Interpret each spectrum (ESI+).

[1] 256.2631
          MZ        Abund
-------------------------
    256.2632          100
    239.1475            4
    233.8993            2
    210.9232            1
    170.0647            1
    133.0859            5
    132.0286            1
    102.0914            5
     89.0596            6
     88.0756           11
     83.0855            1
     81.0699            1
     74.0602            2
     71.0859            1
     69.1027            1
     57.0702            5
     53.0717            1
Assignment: [M+H]+ of C16H33NO; probably Palmitamide, CCCCCCCCCCCCCCCC(N)=O or a near isomer. Class: Fatty Acyls. RT = 7.5 min.
Chance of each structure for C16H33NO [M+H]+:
  Palmitamide, CCCCCCCCCCCCCCCC(N)=O, p=0.85
  none of these, p=0.15
Assigned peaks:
  256.2632 C16H34NO+ precursor
  102.0914 C5H12NO+ (C11H22 lost)
  88.0756 C4H10NO+ (C12H24 lost)
  83.0855 C6H11+ (C10H23NO lost)
  81.0699 C6H9+ (C10H25NO lost)
  74.0602 C3H8NO+ (C13H26 lost)
  71.0859 C5H11+ (C11H23NO lost)
  57.0702 C4H9+ (C12H25NO lost)

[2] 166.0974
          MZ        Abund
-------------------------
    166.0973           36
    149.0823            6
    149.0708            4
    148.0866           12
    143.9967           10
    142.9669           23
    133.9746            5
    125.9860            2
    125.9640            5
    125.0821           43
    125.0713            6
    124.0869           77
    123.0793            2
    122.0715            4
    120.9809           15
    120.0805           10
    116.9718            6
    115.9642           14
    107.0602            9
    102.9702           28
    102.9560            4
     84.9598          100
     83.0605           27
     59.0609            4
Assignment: Ion formula probably C8H12N3O+. RT = 8.1 min

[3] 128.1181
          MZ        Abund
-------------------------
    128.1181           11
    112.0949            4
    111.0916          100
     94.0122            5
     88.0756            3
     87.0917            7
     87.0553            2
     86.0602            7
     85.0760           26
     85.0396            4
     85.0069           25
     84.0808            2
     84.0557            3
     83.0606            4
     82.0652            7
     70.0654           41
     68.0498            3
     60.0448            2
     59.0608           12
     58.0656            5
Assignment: C6H14N3+; most likely C6H13N3 as [M+H]+. No structure assigned. RT = 8.2 min.
Chance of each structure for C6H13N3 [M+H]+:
  2-(2-methyl-4,5-dihydroimidazol-1-yl)ethanamine, CC1=NCCN1CCN, p=0.23
  (2-methyl-1,4,5,6-tetrahydropyrimidin-6-yl)methanamine, CC1=NCCC(CN)N1, p=0.06
  2,6-dimethyl-1,4,5,6-tetrahydropyrimidin-4-amine, CC1=NC(N)CC(C)N1, p=0.04
  none of these, p=0.67
Assigned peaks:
  128.1181 C6H14N3+ precursor
  111.0916 C6H11N2+ (NH3 lost)
  87.0917 C4H11N2+ (C2H3N lost)
  85.0760 C4H9N2+ (C2H5N lost)
  83.0606 C4H7N2+ (C2H7N lost)
  82.0652 C5H8N+ (CH6N2 lost)
  70.0654 C4H8N+ (C2H6N2 lost)
  59.0608 C2H7N2+ (C4H7N lost)
  58.0656 C3H8N+ (C3H6N2 lost)

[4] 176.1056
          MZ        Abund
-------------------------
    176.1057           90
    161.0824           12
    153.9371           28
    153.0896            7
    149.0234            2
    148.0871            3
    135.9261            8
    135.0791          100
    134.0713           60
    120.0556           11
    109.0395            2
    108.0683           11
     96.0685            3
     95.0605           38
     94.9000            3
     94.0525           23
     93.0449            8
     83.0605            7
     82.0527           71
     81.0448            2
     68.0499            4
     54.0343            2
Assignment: Ion formula probably C9H15NNaO+. This ion alone may not settle the call. RT = 8.2 min.
Assigned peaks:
  176.1057 C9H15NNaO+ precursor
  68.0499 C4H6N+ (C5H9NaO lost)

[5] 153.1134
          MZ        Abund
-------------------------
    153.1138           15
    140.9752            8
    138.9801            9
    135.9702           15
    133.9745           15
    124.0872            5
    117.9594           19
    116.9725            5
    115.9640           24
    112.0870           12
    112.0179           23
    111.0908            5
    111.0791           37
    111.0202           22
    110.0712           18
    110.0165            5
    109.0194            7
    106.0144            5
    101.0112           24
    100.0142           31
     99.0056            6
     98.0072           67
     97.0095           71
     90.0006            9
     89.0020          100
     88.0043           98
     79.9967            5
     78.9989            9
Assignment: Ion formula probably C7H13N4+. Much of the strong signal is not assigned to this ion. RT = 8.3 min

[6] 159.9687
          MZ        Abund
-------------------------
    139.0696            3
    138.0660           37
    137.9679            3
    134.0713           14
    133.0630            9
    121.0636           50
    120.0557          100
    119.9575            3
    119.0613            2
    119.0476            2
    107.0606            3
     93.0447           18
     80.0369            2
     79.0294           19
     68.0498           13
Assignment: Likely inorganic or metal-containing ion. This scan alone may not settle the call. RT = 8.4 min

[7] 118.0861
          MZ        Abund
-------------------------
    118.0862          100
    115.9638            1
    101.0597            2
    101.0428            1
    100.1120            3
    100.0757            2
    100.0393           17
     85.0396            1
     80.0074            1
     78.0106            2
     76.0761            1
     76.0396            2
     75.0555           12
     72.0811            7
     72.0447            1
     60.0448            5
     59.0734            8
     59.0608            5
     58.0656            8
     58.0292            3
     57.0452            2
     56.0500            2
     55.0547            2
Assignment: The ion is C5H12NO2+. RT = 8.5 min

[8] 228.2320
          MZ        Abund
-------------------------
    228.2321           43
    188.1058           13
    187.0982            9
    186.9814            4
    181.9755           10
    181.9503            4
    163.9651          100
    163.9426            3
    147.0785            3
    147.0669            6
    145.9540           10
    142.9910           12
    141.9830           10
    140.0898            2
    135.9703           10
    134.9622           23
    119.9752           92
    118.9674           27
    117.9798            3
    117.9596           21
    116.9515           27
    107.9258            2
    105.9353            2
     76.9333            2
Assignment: Likely inorganic or metal-containing ion. RT = 8.6 min

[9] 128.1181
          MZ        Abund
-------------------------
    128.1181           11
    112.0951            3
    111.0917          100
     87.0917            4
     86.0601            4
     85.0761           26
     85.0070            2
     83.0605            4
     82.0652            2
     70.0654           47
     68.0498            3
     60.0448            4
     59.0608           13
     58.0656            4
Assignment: C6H14N3+; most likely C6H13N3 as [M+H]+. No structure assigned. RT = 8.7 min.
Chance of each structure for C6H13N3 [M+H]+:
  2-(2-methyl-4,5-dihydroimidazol-1-yl)ethanamine, CC1=NCCN1CCN, p=0.23
  (2-methyl-1,4,5,6-tetrahydropyrimidin-6-yl)methanamine, CC1=NCCC(CN)N1, p=0.06
  2,6-dimethyl-1,4,5,6-tetrahydropyrimidin-4-amine, CC1=NC(N)CC(C)N1, p=0.04
  none of these, p=0.67
Assigned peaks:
  128.1181 C6H14N3+ precursor
  111.0917 C6H11N2+ (NH3 lost)
  87.0917 C4H11N2+ (C2H3N lost)
  85.0761 C4H9N2+ (C2H5N lost)
  83.0605 C4H7N2+ (C2H7N lost)
  70.0654 C4H8N+ (C2H6N2 lost)
  59.0608 C2H7N2+ (C4H7N lost)
  58.0656 C3H8N+ (C3H6N2 lost)

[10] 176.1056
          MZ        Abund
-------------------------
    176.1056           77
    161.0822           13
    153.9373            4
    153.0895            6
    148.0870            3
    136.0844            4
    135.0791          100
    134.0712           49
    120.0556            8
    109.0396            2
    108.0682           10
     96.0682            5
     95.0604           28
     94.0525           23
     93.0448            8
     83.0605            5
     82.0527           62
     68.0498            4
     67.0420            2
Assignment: Ion formula probably C9H15NNaO+. This ion alone may not settle the call. RT = 8.7 min.
Assigned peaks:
  176.1056 C9H15NNaO+ precursor
  68.0498 C4H6N+ (C5H9NaO lost)

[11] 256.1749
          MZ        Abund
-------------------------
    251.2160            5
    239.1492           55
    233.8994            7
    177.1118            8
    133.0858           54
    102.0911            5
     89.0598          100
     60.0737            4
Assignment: [M+NH4]+ of C10H22O6; probably pentaethylene glycol, OCCOCCOCCOCCOCCO or a near isomer. Class: Organooxygen compounds. RT = 8.7 min.
Chance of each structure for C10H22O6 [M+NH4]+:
  pentaethylene glycol, OCCOCCOCCOCCOCCO, p=0.45
  none of these, p=0.55
Assigned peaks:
  239.1492 C10H23O6+ (NH3 lost)
  177.1118 C8H17O4+ (C2H9NO2 lost)
  133.0858 C6H13O3+ (C4H13NO3 lost)
  89.0598 C4H9O2+ (C6H17NO4 lost)

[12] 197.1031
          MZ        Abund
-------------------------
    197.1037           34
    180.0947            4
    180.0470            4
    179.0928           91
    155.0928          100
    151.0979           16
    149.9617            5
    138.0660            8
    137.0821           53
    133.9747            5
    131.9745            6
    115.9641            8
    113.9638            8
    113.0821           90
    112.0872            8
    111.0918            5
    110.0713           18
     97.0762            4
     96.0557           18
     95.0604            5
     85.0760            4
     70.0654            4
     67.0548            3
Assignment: C8H13N4O2+; most likely C8H12N4O2 as [M+H]+. No structure assigned. RT = 8.8 min.
Assigned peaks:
  197.1037 C8H13N4O2+ precursor
  179.0928 C8H11N4O+ (H2O lost)
  155.0928 C6H11N4O+ (C2H2O lost)
  151.0979 C7H11N4+ (CH2O2 lost)
  138.0660 C6H8N3O+ (C2H5NO lost)
  137.0821 C6H9N4+ (C2H4O2 lost)
  113.0821 C4H9N4+ (C4H4O2 lost)
  112.0872 C5H10N3+ (C3H3NO2 lost)
  111.0918 C6H11N2+ (C2H2N2O2 lost)
  110.0713 C5H8N3+ (C3H5NO2 lost)
  97.0762 C5H9N2+ (C3H4N2O2 lost)
  96.0557 C4H6N3+ (C4H7NO2 lost)
  95.0604 C5H7N2+ (C3H6N2O2 lost)
  70.0654 C4H8N+ (C4H5N3O2 lost)

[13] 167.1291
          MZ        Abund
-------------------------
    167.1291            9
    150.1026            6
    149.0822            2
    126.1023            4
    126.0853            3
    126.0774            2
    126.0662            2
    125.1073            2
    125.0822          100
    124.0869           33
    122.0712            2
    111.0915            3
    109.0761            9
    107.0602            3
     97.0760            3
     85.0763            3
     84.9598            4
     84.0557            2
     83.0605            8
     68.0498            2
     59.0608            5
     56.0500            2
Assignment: C8H15N4+; most likely C8H14N4 as [M+H]+. No structure assigned. RT = 8.9 min.
Assigned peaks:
  167.1291 C8H15N4+ precursor
  150.1026 C8H12N3+ (NH3 lost)
  126.1023 C6H12N3+ (C2H3N lost)
  125.0822 C5H9N4+ (C3H6 lost)
  124.0869 C6H10N3+ (C2H5N lost)
  109.0761 C6H9N2+ (C2H6N2 lost)
  83.0605 C4H7N2+ (C4H8N2 lost)
  59.0608 C2H7N2+ (C6H8N2 lost)

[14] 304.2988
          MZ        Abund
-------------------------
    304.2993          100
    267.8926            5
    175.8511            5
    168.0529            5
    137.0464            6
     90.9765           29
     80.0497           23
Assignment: Ion formula probably C21H38N+. RT = 9.1 min

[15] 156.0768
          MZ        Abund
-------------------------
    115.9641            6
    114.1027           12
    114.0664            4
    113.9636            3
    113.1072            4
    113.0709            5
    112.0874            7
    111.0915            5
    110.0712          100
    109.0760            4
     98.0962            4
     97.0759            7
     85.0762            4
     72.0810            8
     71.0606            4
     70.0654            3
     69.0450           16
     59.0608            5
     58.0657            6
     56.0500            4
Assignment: [M+H]+ of C6H9N3O2; best candidate, uncertain: histidine, NC(Cc1c[nH]cn1)C(=O)O. RT = 9.2 min.
Chance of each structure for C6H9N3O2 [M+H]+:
  histidine, NC(Cc1c[nH]cn1)C(=O)O, p=0.62
  none of these, p=0.38
Assigned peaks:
  114.0664 C4H8N3O+ (C2H2O lost)
  113.0709 C5H9N2O+ (HNCO lost)
  112.0874 C5H10N3+ (CO2 lost)
  110.0712 C5H8N3+ (CH2O2 lost)
  97.0759 C5H9N2+ (CHNO2 lost)
  72.0810 C4H10N+ (C2N2O2 lost)
  71.0606 C3H7N2+ (C3H3NO2 lost)
  69.0450 C3H5N2+ (C3H5NO2 lost)
  59.0608 C2H7N2+ (C4H3NO2 lost)
  58.0657 C3H8N+ (C3H2N2O2 lost)

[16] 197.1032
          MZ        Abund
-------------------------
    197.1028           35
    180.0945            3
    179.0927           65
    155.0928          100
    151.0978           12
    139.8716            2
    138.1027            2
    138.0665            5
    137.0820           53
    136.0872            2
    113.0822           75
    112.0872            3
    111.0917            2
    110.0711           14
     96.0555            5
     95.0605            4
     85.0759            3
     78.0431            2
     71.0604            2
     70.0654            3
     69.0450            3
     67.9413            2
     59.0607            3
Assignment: C8H13N4O2+; most likely C8H12N4O2 as [M+H]+. No structure assigned. RT = 9.4 min.
Assigned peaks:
  197.1028 C8H13N4O2+ precursor
  179.0927 C8H11N4O+ (H2O lost)
  155.0928 C6H11N4O+ (C2H2O lost)
  151.0978 C7H11N4+ (CH2O2 lost)
  138.0665 C6H8N3O+ (C2H5NO lost)
  137.0820 C6H9N4+ (C2H4O2 lost)
  113.0822 C4H9N4+ (C4H4O2 lost)
  110.0711 C5H8N3+ (C3H5NO2 lost)
  96.0555 C4H6N3+ (C4H7NO2 lost)

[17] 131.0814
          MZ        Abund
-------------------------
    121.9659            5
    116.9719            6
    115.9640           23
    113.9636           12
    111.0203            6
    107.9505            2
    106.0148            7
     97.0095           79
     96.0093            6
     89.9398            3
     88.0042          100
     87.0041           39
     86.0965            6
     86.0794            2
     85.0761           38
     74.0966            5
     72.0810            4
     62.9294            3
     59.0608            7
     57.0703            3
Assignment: Ion formula probably C5H11N2O2+. Much of the strong signal is not assigned to this ion. RT = 9.5 min

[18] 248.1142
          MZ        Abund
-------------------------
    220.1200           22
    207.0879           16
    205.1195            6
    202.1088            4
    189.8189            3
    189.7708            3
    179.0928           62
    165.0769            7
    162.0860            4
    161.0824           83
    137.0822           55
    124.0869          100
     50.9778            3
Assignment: Ion formula probably C11H14N5O2+. RT = 9.6 min.
Assigned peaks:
  220.1200 C10H14N5O+ (CO lost)
  207.0879 C9H11N4O2+ (C2H3N lost)
  179.0928 C8H11N4O+ (C3H3NO lost)
  165.0769 C7H9N4O+ (C4H5NO lost)
  161.0824 C8H9N4+ (C3H5NO2 lost)
  137.0822 C6H9N4+ (C5H5NO2 lost)
  124.0869 C6H10N3+ (C5H4N2O2 lost)

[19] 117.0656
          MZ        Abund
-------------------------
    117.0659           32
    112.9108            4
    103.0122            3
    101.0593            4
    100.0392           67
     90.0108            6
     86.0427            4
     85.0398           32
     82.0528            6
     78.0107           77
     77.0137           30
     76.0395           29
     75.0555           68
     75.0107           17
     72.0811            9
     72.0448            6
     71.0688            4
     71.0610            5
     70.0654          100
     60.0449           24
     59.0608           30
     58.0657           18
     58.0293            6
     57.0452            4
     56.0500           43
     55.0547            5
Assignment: C4H9N2O2+; most likely C4H8N2O2 as [M+H]+. No structure assigned. RT = 9.6 min.
Assigned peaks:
  117.0659 C4H9N2O2+ precursor
  100.0392 C4H6NO2+ (NH3 lost)
  85.0398 C3H5N2O+ (CH4O lost)
  76.0395 C2H6NO2+ (C2H3N lost)
  75.0555 C2H7N2O+ (C2H2O lost)
  72.0448 C3H6NO+ (CH3NO lost)
  71.0610 C3H7N2+ (CH2O2 lost)
  60.0449 C2H6NO+ (C2H3NO lost)
  59.0608 C2H7N2+ (C2H2O2 lost)
  58.0657 C3H8N+ (CHNO2 lost)
  58.0293 C2H4NO+ (C2H5NO lost)
  57.0452 C2H5N2+ (C2H4O2 lost)
  56.0500 C3H6N+ (CH3NO2 lost)

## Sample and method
MS platform: Q Exactive
Method: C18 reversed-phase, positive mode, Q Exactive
Run type: blank
Study: SEED - - part 1 Jan 2018
